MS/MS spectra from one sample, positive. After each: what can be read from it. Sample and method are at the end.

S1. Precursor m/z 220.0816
above 20% of base peak:
160.061 [C6H10NO4+ (loss of C2H4O2)] / 202.071 [C8H12NO5+ (loss of H2O)]
5-20%:
84.045 [C4H6NO+] / 86.061 [C4H8NO+] / 96.045 [C5H6NO+] / 98.061 [C5H8NO+] / 112.040 [C5H6NO2+] / 114.055 [C5H8NO2+] / 116.071 [C5H10NO2+] / 124.039 [C6H6NO2+ (loss of C2H8O4)] / 126.055 [C6H8NO2+ (loss of C2H6O4)] / 128.071 [C6H10NO2+ (loss of C2H4O4)] / 142.050 [C6H8NO3+ (loss of C2H6O3)] / 156.065 [C7H10NO3+ (loss of CH2O2 + H2O)] / 161.064 / 174.058 / 174.076 [C7H12NO4+ (loss of CH2O2)] / 198.001 / 203.143 / 205.159 / 220.081 [precursor]
below 5%:
133.101
Assignment: Likely formula C8H13NO6 ([M+H]+, ion C8H14NO6+). It comes off at 5.1 min.
Candidates for C8H13NO6 [M+H]+, with the chance of each: CC(=O)NC1C(=O)OC(CO)C(O)C1O, p=0.18; other, p=0.82

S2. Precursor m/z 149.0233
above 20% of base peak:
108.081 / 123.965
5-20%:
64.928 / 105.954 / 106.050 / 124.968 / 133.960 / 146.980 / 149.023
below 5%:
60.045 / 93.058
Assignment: Composition C8H5O3+; not identified further. May be an in-source fragment. Much of the strong signal is not assigned to this ion. It comes off at 5.1 min.

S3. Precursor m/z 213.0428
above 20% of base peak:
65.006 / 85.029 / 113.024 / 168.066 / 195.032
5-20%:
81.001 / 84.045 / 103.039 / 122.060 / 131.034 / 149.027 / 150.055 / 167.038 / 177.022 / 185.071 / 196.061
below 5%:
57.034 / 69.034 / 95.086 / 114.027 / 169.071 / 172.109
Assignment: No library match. Formula: undetermined. Neutral losses: H2O to 195.032. Fragments with one fitting formula: 122.060 C7H8NO+, 103.039 C4H7O3+, 85.029 C4H5O2+, 84.045 C4H6NO+. It comes off at 5.2 min.

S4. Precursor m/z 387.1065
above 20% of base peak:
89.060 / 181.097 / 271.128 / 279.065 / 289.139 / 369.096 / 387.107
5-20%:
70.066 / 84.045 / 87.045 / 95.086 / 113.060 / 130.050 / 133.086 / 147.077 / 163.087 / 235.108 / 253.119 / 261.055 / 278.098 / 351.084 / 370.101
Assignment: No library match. Formula: undetermined. Neutral losses: H2O to 369.096. Fragments with one fitting formula: 163.087 C9H11N2O+, 147.077 C5H11N2O3+, 133.086 C6H13O3+, 130.050 C5H8NO3+, 113.060 C6H9O2+, 95.086 C7H11+, 89.060 C4H9O2+, 87.045 C4H7O2+, 84.045 C4H6NO+. Commonly read as 89.060 (polyethylene glycol unit), though other structures fit. It comes off at 5.1 min.

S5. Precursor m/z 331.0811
above 20% of base peak:
316.058 [C16H12O7+•] / 331.081 [precursor]
5-20%:
317.061
below 5%:
67.055 [C5H7+] / 70.066 / 72.082 / 81.071 / 84.045 / 85.065 / 91.055 / 95.050 / 95.086 / 109.101 / 113.060 [C6H9O2+] / 119.086 / 185.071 / 187.087 / 200.067 / 240.268
Assignment: Ion formula probably C17H15O7+. It comes off at 5.0 min.

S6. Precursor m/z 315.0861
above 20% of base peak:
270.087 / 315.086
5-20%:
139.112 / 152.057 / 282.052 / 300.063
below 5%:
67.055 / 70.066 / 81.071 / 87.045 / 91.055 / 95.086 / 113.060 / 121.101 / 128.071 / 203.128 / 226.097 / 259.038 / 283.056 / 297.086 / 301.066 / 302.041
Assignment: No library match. Formula: undetermined. Fragments with one fitting formula: 128.071 C6H10NO2+, 121.101 C9H13+, 113.060 C6H9O2+, 95.086 C7H11+, 91.055 C7H7+, 87.045 C4H7O2+, 81.071 C6H9+. It comes off at 5.2 min.

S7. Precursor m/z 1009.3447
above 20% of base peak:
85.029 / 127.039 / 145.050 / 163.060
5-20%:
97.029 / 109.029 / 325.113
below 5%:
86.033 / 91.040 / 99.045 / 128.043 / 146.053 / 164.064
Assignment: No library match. Formula: undetermined. Fragments with one fitting formula: 163.060 C6H11O5+, 145.050 C6H9O4+, 127.039 C6H7O3+, 109.029 C6H5O2+, 97.029 C5H5O2+, 85.029 C4H5O2+. Commonly read as 163.060 (hexose oxonium), though other structures fit. It comes off at 5.1 min.

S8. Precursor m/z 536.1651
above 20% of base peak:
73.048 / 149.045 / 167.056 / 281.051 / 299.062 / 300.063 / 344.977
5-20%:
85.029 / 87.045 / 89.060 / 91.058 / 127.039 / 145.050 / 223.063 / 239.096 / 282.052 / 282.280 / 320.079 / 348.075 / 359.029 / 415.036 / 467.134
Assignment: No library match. Formula: undetermined. Fragments with one fitting formula: 149.045 C5H9O5+, 145.050 C6H9O4+, 127.039 C6H7O3+, 89.060 C4H9O2+, 87.045 C4H7O2+, 85.029 C4H5O2+. It comes off at 5.1 min.

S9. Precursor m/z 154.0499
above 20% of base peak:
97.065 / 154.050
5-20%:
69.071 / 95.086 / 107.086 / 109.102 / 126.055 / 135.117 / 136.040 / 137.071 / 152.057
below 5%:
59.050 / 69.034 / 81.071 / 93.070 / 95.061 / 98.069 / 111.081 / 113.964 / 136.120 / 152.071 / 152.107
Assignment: Likely formula C7H7NO3 ([M+H]+, ion C7H8NO3+). It comes off at 5.0 min.

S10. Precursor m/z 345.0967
above 20% of base peak:
330.073 [C17H14O7+•] / 345.097 [precursor]
5-20%:
331.077
below 5%:
85.029 / 329.066
Assignment: [M+H]+ of C18H16O7; probably Eupatilin, COc1ccc(-c2cc(=O)c3c(O)c(OC)c(O)cc3o2)cc1OC or a near isomer. Class: Flavonoids. It comes off at 5.2 min.
Candidates for C18H16O7 [M+H]+, with the chance of each: Eupatilin, COc1ccc(-c2cc(=O)c3c(O)c(OC)c(O)cc3o2)cc1OC, p=0.25; Cirsilineol, COc1cc(-c2cc(=O)c3c(O)c(OC)c(OC)cc3o2)ccc1O, p=0.04; other, p=0.71

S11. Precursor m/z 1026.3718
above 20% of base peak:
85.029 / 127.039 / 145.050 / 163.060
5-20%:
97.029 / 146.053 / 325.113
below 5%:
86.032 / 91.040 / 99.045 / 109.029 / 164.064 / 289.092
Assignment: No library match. Formula: undetermined. Fragments with one fitting formula: 145.050 C6H9O4+, 127.039 C6H7O3+, 97.029 C5H5O2+, 85.029 C4H5O2+. It comes off at 5.2 min.

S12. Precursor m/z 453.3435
above 20% of base peak:
209.165 [C12H21N2O+] / 322.249 / 435.333 [C24H43N4O3+ (loss of H2O)] / 436.336 / 453.344 [precursor]
5-20%:
89.060 / 114.092 [C6H12NO+] / 226.192 [C12H24N3O+] / 228.160 [C12H22NO3+] / 323.254 / 340.259
below 5%:
87.045 / 95.086 / 96.081 / 126.056 / 133.086 / 210.149 / 227.176 [C12H23N2O2+] / 321.264 / 339.275 / 437.339
Assignment: [M+H]+ of C24H44N4O4; best candidate, uncertain: O=C1CCCCCNC(=O)CCCCCNC(=O)CCCCCNC(=O)CCCCCN1. It comes off at 5.1 min.
Candidates for C24H44N4O4 [M+H]+, with the chance of each: O=C1CCCCCNC(=O)CCCCCNC(=O)CCCCCNC(=O)CCCCCN1, p=0.64; other, p=0.36

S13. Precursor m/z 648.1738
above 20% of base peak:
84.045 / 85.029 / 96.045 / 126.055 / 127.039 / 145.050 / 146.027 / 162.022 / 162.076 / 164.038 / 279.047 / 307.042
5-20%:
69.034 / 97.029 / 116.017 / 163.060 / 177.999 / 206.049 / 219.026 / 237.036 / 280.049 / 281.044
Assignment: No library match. Formula: undetermined. Fragments with one fitting formula: 163.060 C6H11O5+, 162.076 C6H12NO4+, 145.050 C6H9O4+, 127.039 C6H7O3+, 126.055 C6H8NO2+, 97.029 C5H5O2+, 96.045 C5H6NO+, 85.029 C4H5O2+. Commonly read as 163.060 (hexose oxonium), though other structures fit. It comes off at 5.1 min.

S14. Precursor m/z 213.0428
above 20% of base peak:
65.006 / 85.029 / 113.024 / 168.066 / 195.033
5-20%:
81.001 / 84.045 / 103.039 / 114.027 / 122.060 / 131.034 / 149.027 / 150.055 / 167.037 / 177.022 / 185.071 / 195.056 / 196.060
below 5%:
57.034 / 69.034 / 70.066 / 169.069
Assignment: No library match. Formula candidates: C8H10N2O3P+, score 0.66. Top candidate: [M+H]+ of C8H9N2O3P. Neutral losses: H2O to 195.033. Fragments with one fitting formula: 122.060 C7H8NO+, 103.039 C4H7O3+, 85.029 C4H5O2+, 84.045 C4H6NO+. It comes off at 5.0 min.

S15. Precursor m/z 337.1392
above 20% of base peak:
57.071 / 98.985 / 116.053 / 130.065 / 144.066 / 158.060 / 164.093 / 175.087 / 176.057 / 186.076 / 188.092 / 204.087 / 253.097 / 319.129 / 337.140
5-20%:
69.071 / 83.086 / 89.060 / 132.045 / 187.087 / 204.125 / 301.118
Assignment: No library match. Formula: undetermined. Neutral losses: H2O to 319.129, 2 H2O to 301.118, C6H10O5 to 175.087. Fragments with one fitting formula: 164.093 C7H10N5+, 144.066 C6H10NO3+, 130.065 C9H8N+, 89.060 C4H9O2+, 83.086 C6H11+. Commonly read as 130.065 (indole methylene), 89.060 (polyethylene glycol unit), though other structures fit. It comes off at 5.1 min.

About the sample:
Species: Streptomyces nojiriensis
Acquired on: Q Exactive HF
Study design: Culture extracts of Streptomyces nojiriensis JCM 3382 were profiled by LC-MS/MS and GNPS molecular networking to detect secondary metabolites such as nojirimycin, tambromycins, setomimycin and linearmycins. The three runs are replicate extracts of one strain with no comparison groups.
Strain: JCM 3382
Genotype: wild type
Genome: CP071139
Material: culture extract
Data set: LC-MS/MS analaysis of Streptomyces nojiriensis JCM 3382 for secondary metabolite screening
Keywords: Streptomyces nojiriensis JCM 3382, antibiotics, nojirimycin, biosynthetic gene cluster, secondary metabolism, comparative genomics
